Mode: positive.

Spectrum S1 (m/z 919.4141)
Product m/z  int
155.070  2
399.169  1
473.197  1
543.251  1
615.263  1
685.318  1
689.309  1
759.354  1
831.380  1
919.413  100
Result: Ion C41H68NaO21+, likely [M+Na]+ of C41H68O21; structure open. Another ion of the same compound would help confirm this. RT 5.2 min.
Peak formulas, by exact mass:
- 919.413 precursor
- 685.318 C26H53O20+

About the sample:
Sample origin: Homo sapiens
Acquired on: Q Exactive
Study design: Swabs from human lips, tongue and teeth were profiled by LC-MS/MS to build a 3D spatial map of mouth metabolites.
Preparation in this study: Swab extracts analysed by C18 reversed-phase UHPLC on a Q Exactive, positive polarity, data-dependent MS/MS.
Material: mouth swab
Method: C18 RP-UHPLC, Q Exactive, positive mode
Dataset: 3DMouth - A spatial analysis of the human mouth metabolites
